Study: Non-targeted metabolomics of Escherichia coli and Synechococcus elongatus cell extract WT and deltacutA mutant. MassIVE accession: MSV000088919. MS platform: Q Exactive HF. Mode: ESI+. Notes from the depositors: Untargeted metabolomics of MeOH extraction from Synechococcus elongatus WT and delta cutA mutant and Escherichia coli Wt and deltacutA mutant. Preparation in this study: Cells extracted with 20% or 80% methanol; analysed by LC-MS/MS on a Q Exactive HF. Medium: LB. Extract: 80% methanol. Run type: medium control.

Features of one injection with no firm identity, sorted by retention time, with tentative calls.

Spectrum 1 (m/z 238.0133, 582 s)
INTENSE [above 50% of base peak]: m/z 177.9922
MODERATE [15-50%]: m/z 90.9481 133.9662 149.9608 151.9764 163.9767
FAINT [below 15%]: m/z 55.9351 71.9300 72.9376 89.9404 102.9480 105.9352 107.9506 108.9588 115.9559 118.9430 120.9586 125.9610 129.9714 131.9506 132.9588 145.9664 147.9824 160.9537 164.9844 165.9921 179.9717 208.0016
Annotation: Likely inorganic or metal-containing ion.

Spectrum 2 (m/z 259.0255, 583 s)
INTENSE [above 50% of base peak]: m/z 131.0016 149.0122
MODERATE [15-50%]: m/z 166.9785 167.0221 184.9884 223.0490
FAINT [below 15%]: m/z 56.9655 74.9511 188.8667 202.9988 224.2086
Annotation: Likely metal adduct ion.

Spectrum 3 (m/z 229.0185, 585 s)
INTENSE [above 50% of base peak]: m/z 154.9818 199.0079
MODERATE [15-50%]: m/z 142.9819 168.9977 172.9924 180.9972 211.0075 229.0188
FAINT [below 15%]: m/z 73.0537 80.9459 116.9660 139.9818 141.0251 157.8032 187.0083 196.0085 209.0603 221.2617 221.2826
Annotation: Precursor loses H2O to 211.0075, CH2O to 199.0079, C2H4O2 to 168.9977.

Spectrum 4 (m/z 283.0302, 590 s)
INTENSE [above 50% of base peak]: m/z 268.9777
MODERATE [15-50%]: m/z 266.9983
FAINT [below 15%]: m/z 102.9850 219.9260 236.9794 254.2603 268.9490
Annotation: Likely inorganic or metal-containing ion. A better scan would help confirm this.

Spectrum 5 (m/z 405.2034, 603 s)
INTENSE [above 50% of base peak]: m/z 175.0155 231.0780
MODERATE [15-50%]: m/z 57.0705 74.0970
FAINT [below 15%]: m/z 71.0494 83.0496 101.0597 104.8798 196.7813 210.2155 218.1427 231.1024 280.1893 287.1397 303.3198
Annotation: Small ions: 101.0597 C5H9O2+, 83.0496 C5H7O+, 74.0970 C4H12N+, 71.0494 C4H7O+, 57.0705 C4H9+.

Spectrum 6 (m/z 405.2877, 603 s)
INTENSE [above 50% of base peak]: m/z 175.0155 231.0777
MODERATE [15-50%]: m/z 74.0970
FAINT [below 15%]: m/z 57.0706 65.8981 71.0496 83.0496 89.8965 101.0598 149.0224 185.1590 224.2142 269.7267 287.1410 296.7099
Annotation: Small ions: 101.0598 C5H9O2+, 83.0496 C5H7O+, 74.0970 C4H12N+, 71.0496 C4H7O+.

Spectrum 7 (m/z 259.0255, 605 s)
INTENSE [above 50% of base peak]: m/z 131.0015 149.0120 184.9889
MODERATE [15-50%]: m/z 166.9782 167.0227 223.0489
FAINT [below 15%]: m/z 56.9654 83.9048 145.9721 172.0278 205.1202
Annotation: Likely metal adduct ion.

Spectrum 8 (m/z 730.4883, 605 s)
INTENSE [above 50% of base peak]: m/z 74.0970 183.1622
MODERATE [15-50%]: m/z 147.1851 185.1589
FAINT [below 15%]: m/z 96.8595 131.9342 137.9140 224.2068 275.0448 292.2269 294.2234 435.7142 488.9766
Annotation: Small ions: 74.0970 C4H12N+. Ranked ion formulas (unconfirmed): C42H68NO9+ (49% of fragment height).

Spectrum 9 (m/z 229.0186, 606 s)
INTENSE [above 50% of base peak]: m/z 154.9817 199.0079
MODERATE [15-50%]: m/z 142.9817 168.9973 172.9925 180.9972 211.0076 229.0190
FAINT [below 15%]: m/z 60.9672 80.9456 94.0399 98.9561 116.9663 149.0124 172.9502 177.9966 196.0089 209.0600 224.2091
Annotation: Precursor loses H2O to 211.0076, CH2O to 199.0079, C2H4O2 to 168.9973.

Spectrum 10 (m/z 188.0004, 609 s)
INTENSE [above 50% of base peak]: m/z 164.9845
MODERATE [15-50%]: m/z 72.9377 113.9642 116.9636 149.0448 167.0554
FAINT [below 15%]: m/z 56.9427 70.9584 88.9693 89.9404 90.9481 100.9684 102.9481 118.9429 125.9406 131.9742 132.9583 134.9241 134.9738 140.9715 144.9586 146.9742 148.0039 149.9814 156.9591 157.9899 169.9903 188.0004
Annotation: Likely inorganic or metal-containing ion.

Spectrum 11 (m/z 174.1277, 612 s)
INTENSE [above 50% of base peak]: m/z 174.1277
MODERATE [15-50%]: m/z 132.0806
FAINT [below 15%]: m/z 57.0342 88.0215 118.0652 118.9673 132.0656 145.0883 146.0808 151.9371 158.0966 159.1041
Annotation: Likely 2,2,4-Trimethyl-1,2-dihydroquinoline, CC1=CC(C)(C)Nc2ccccc21 (C12H15N, [M+H]+).
Peak formulas, by exact mass: 174.1277 precursor | 159.1041 C11H13N+• | 158.0966 C11H12N+ (CH4 lost) | 145.0883 C10H11N+• | 132.0806 C9H10N+ (C3H6 lost) | 118.0652 C8H8N+ (C4H8 lost)
Ranked candidates for C12H15N [M+H]+: 2,2,4-Trimethyl-1,2-dihydroquinoline, CC1=CC(C)(C)Nc2ccccc21: 0.81 | something else: 0.19

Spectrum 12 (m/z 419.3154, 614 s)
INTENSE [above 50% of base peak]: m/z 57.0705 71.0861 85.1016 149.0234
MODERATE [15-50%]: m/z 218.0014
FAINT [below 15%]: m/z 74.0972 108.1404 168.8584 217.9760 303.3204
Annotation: Ranked ion formulas (unconfirmed): C26H43O4+ (64% of fragment height). If right, neutral C26H42O4, [M+H]+. Assuming C26H43O4+: main product ions: 149.0234 C8H5O3+, 85.1016 C6H13+, 71.0861 C5H11+, 57.0705 C4H9+. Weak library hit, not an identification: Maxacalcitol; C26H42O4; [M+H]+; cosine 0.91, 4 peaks.

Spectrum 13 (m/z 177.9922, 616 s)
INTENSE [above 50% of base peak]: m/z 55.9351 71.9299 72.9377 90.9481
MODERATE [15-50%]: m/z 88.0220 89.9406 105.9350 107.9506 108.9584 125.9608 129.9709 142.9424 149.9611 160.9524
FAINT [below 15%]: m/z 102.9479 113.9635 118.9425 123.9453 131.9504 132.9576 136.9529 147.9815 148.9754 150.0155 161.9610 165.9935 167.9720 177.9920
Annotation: Likely inorganic or metal-containing ion.

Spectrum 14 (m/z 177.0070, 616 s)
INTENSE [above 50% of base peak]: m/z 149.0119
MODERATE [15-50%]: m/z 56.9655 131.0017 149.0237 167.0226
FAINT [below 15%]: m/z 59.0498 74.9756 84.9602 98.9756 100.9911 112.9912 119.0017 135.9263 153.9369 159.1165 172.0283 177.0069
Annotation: Probably not a sample metabolite as such: calcium adduct ion, CaC4H9O5+.

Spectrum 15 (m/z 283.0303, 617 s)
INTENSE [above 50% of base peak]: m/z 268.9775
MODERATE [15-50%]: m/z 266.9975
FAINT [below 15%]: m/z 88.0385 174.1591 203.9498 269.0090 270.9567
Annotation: Likely inorganic or metal-containing ion.

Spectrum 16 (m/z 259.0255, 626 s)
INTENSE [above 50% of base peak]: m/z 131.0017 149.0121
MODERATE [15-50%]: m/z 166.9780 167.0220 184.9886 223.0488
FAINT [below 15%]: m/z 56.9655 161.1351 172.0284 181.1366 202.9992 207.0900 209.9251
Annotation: Likely metal adduct ion.

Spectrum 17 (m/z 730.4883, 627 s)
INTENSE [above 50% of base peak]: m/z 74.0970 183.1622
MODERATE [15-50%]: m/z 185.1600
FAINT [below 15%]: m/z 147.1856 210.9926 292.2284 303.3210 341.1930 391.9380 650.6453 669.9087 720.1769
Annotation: Small ions: 74.0970 C4H12N+. Ranked ion formulas (unconfirmed): C42H68NO9+ (51% of fragment height).

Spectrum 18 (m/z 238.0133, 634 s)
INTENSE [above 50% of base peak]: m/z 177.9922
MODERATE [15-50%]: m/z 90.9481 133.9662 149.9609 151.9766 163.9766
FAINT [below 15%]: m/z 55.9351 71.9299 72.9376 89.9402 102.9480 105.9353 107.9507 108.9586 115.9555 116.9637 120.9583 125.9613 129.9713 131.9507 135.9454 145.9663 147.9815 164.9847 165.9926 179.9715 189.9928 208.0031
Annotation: Likely inorganic or metal-containing ion.

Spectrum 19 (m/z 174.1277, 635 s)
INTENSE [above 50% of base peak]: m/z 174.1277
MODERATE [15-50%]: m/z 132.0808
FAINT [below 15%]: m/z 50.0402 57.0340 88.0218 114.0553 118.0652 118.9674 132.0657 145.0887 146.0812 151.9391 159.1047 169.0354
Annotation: Likely 2,2,4-Trimethyl-1,2-dihydroquinoline, CC1=CC(C)(C)Nc2ccccc21 (C12H15N, [M+H]+).
Peak formulas, by exact mass: 174.1277 precursor | 159.1047 C11H13N+• | 145.0887 C10H11N+• | 132.0808 C9H10N+ (C3H6 lost) | 118.0652 C8H8N+ (C4H8 lost)
Ranked candidates for C12H15N [M+H]+: 2,2,4-Trimethyl-1,2-dihydroquinoline, CC1=CC(C)(C)Nc2ccccc21: 0.79 | something else: 0.21
